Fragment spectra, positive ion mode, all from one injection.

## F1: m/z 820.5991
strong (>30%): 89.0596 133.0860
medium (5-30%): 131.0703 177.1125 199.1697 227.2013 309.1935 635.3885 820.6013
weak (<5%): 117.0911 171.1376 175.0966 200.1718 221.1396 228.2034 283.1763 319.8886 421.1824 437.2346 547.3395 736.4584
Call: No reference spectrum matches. No confident formula. Fragments with one fitting formula: 133.0860 C6H13O3+, 131.0703 C6H11O3+, 89.0596 C4H9O2+. Retention 11.5 min.

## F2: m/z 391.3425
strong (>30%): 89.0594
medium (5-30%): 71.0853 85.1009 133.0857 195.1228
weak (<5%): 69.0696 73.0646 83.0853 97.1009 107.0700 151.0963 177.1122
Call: Fragments: 195.1228 C8H19O5+, 71.0853 C5H11+. Likely 2-[2-[2-(2-tetradecoxyethoxy)ethoxy]ethoxy]ethanol, CCCCCCCCCCCCCCOCCOCCOCCOCCO or a close isomer (C22H46O5, [M+H]+). Likely class: Organooxygen compounds. Retention 11.5 min.
Chance of each structure for C22H46O5 [M+H]+: 2-[2-[2-(2-tetradecoxyethoxy)ethoxy]ethoxy]ethanol, CCCCCCCCCCCCCCOCCOCCOCCOCCO, p=71% | none of these, p=29%

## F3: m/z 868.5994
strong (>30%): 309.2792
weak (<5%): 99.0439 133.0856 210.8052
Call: Best ion formula, uncertain: C42H87NNaO15+. Another ion of the same compound would help confirm this. Retention 11.5 min.

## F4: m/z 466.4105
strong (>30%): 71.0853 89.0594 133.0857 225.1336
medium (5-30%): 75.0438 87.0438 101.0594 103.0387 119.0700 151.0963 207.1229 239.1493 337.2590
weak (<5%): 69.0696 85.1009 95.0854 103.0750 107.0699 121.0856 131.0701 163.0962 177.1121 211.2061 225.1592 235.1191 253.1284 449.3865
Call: Main product ions: 337.2590 C17H37O6+, 239.1493 C10H23O6+, 225.1336 C9H21O6+, 71.0853 C5H11+. Tentatively CCCCCCCCCCCCCCCOCCOCCOCCOCCOCCO or a related isomer (C25H52O6, [M+NH4]+). Retention 11.5 min.
Chance of each structure for C25H52O6 [M+NH4]+: CCCCCCCCCCCCCCCOCCOCCOCCOCCOCCO, p=50% | none of these, p=50%

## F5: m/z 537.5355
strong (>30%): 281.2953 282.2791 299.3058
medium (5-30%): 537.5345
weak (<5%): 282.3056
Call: Assigned ions: 299.3058 C18H39N2O+, 282.2791 C18H36NO+, 281.2953 C18H37N2+. Likely N-[2-(hexadecanoylamino)ethyl]hexadecanamide, CCCCCCCCCCCCCCCC(=O)NCCNC(=O)CCCCCCCCCCCCCCC or a close isomer (C34H68N2O2, [M+H]+). Likely class: Fatty Acyls. Retention 11.6 min.
Chance of each structure for C34H68N2O2 [M+H]+: N-[2-(hexadecanoylamino)ethyl]hexadecanamide, CCCCCCCCCCCCCCCC(=O)NCCNC(=O)CCCCCCCCCCCCCCC, p=73% | 2-hexyl-N-[2-(2-hexyldecanoylamino)ethyl]decanamide, CCCCCCCCC(CCCCCC)C(=O)NCCNC(=O)C(CCCCCC)CCCCCCCC, p=4% | none of these, p=23%

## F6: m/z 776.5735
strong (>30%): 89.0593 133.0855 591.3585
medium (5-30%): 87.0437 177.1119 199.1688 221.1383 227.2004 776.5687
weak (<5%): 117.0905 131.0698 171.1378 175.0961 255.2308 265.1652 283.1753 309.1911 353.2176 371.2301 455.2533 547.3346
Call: Peaks explained: 591.3585 C26H55O14+, 177.1119 C8H17O4+, 133.0855 C6H13O3+, 89.0593 C4H9O2+. Best ion formula, uncertain: C38H82NO14+. Likely class: Organooxygen compounds. Retention 11.6 min.
Chance of each structure for C38H78O14 [M+NH4]+: CCCCCCCCCCCCOCCOCCOCCOCCOCCOCCOCCOCCOCCOCCOCCOCCOCCO, p=42% | none of these, p=58%

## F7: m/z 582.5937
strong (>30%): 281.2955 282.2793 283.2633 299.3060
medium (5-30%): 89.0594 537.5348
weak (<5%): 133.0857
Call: Main product ions: 299.3060 C18H39N2O+, 283.2633 C18H35O2+, 282.2793 C18H36NO+, 281.2955 C18H37N2+. Tentatively N-[2-(hexadecanoylamino)ethyl]octadecanamide, CCCCCCCCCCCCCCCCCC(=O)NCCNC(=O)CCCCCCCCCCCCCCC or a related isomer (C36H72N2O2, [M+NH4]+). Retention 11.6 min.
Chance of each structure for C36H72N2O2 [M+NH4]+: N-[2-(hexadecanoylamino)ethyl]octadecanamide, CCCCCCCCCCCCCCCCCC(=O)NCCNC(=O)CCCCCCCCCCCCCCC, p=60% | none of these, p=40%

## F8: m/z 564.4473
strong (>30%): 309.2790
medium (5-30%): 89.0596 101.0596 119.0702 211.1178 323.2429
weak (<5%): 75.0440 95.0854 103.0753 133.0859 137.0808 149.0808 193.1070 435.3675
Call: Tentatively CCCCCCCCC=CCCCCCCCC(=O)OCCOCCOCCOCCOCCOCCO or a related isomer (C30H58O8, [M+NH4]+). Likely class: Fatty Acyls. A better scan would help confirm this. Retention 11.7 min.
Chance of each structure for C30H58O8 [M+NH4]+: CCCCCCCCC=CCCCCCCCC(=O)OCCOCCOCCOCCOCCOCCO, p=65% | none of these, p=35%

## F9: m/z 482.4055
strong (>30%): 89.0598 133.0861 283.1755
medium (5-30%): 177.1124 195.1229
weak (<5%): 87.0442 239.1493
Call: Main product ions: 283.1755 C12H27O7+, 239.1493 C10H23O6+, 195.1229 C8H19O5+. Ion C25H56NO7+, likely [M+NH4]+ of C25H52O7; structure open. Likely class: Organooxygen compounds. Retention 11.7 min.
Chance of each structure for C25H52O7 [M+NH4]+: CCCCCCCCCCCCCOCCOCCOCCOCCOCCOCCO, p=27% | CCCCCCCCCCCC(C)OCCOCCOCCOCCOCCOCCO (in silico), p=8% | none of these, p=65%

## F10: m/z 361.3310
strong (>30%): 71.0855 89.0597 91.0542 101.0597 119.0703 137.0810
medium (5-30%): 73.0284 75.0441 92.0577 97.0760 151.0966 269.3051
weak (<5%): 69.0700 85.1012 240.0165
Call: Ion C21H45O4+, likely [M+H]+ of C21H44O4; structure open. A better scan would help confirm this. Retention 11.7 min.
Chance of each structure for C21H44O4 [M+H]+: 1-hexadecoxy-3-(2-hydroxyethoxy)propan-2-ol, CCCCCCCCCCCCCCCCOCC(O)COCCO, p=30% | 3-(2-hexadecoxyethoxy)propane-1,2-diol, CCCCCCCCCCCCCCCCOCCOCC(O)CO, p=6% | none of these, p=64%

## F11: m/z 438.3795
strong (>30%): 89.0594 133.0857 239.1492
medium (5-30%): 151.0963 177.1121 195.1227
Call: Main product ions: 239.1492 C10H23O6+, 195.1227 C8H19O5+, 151.0963 C6H15O4+. Ion C23H52NO6+, likely [M+NH4]+ of C23H48O6; structure open. Likely class: Organooxygen compounds. Retention 11.7 min.
Chance of each structure for C23H48O6 [M+NH4]+: 2-[2-[2-[2-(2-tridecoxyethoxy)ethoxy]ethoxy]ethoxy]ethanol, CCCCCCCCCCCCCOCCOCCOCCOCCOCCO, p=20% | CCCCCCCCCCCC(C)OCCOCCOCCOCCOCCO (in silico), p=11% | none of these, p=69%

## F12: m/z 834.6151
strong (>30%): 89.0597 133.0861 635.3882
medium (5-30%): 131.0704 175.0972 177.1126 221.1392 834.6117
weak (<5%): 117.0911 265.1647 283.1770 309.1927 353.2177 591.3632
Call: Ion C41H88NO15+, likely [M+NH4]+ of C41H84O15; structure open. Likely class: Organooxygen compounds. A better scan would help confirm this. Retention 11.7 min.
Chance of each structure for C41H84O15 [M+NH4]+: CCCCCCCCCCCCCOCCOCCOCCOCCOCCOCCOCCOCCOCCOCCOCCOCCOCCOCCO, p=35% | CC(C)CCCCCCCCCCOCCOCCOCCOCCOCCOCCOCCOCCOCCOCCOCCOCCOCCOCCO, p=3% | none of these, p=62%

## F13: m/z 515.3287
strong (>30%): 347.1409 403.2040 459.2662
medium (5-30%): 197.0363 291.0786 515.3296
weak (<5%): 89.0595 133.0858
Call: Main product ions: 403.2040 C23H32O4P+, 347.1409 C19H24O4P+. Ion C31H48O4P+, likely [M+H]+ of C31H47O4P; structure open. Retention 11.7 min.

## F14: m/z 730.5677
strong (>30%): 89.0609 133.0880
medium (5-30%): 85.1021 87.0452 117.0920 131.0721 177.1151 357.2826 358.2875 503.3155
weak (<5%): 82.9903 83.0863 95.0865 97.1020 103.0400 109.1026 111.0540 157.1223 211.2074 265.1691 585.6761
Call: Best ion formula, uncertain: C37H80NO12+. Retention 11.7 min.

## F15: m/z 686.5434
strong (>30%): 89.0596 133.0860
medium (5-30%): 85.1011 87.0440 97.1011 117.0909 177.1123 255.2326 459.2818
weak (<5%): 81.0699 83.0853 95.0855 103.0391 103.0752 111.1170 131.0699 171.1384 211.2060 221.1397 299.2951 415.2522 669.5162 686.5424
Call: Assigned ions: 177.1123 C8H17O4+, 133.0860 C6H13O3+, 89.0596 C4H9O2+. Ion C35H76NO11+, likely [M+NH4]+ of C35H72O11; structure open. Retention 11.8 min.
Chance of each structure for C35H72O11 [M+NH4]+: CCCCCCCCCCCCCCCOCCOCCOCCOCCOCCOCCOCCOCCOCCOCCO, p=33% | CCCCCCCCCCCCCC(C)OCCOCCOCCOCCOCCOCCOCCOCCOCCOCCO (in silico), p=4% | none of these, p=63%

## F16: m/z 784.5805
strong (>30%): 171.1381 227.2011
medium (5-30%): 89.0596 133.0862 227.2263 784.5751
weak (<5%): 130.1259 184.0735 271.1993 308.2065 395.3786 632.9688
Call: Likely CCCCCCCCCCCC(=O)OCCOCCOCCOCCOCCOCCOCCOCCOCCOCCOC(=O)CCCCCCC or a close isomer (C40H78O13, [M+NH4]+). Likely class: Glycerolipids. Retention 11.8 min.
Chance of each structure for C40H78O13 [M+NH4]+: CCCCCCCCCCCC(=O)OCCOCCOCCOCCOCCOCCOCCOCCOCCOCCOC(=O)CCCCCCC, p=71% | CCCCCCCCCCCC(=O)OCCOCCOCCOCCOCCOCCOCCOCCOCCOCCOC(=O)C(CC)CCCC, p=5% | none of these, p=24%

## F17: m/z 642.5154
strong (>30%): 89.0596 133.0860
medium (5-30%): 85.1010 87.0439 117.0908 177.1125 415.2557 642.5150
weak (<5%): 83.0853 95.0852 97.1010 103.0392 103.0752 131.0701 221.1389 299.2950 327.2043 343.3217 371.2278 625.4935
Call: Fragments: 177.1125 C8H17O4+, 133.0860 C6H13O3+, 89.0596 C4H9O2+, 87.0439 C4H7O2+. Tentatively CCCCCCCCCCCCCCCOCCOCCOCCOCCOCCOCCOCCOCCOCCO or a related isomer (C33H68O10, [M+NH4]+). Likely class: Organooxygen compounds. Retention 11.8 min.
Chance of each structure for C33H68O10 [M+NH4]+: CCCCCCCCCCCCCCCOCCOCCOCCOCCOCCOCCOCCOCCOCCO, p=51% | none of these, p=49%

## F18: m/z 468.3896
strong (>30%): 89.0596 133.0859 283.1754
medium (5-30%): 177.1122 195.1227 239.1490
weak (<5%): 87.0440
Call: Main product ions: 283.1754 C12H27O7+, 239.1490 C10H23O6+, 195.1227 C8H19O5+. Ion C24H54NO7+, likely [M+NH4]+ of C24H50O7; structure open. Likely class: Organooxygen compounds. Retention 11.8 min.
Chance of each structure for C24H50O7 [M+NH4]+: Hexaethylene glycol monododecyl ether, CCCCCCCCCCCCOCCOCCOCCOCCOCCOCCO, p=38% | CCCCCCCCCCC(C)OCCOCCOCCOCCOCCOCCO (in silico), p=5% | none of these, p=57%

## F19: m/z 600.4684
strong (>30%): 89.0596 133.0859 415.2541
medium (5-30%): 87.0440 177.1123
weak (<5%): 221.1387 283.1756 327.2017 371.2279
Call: Likely Polidocanol, CCCCCCCCCCCCOCCOCCOCCOCCOCCOCCOCCOCCOCCO or a close isomer (C30H62O10, [M+NH4]+). Likely class: Organooxygen compounds. Retention 11.8 min.
Chance of each structure for C30H62O10 [M+NH4]+: Polidocanol, CCCCCCCCCCCCOCCOCCOCCOCCOCCOCCOCCOCCOCCO, p=86% | none of these, p=14%

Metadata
Organism: Streptomyces coelicolor
Acquired on: Orbitrap ID-X
Preparation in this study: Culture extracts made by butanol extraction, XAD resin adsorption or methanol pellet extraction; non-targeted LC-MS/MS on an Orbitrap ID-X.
Sample metadata: method: Orbitrap ID-X LC-MS/MS; extract: ethyl acetate
Dataset: Non-targeted LC-MS/MS of culture extract of heterologous lasso peptide production strains
Tags: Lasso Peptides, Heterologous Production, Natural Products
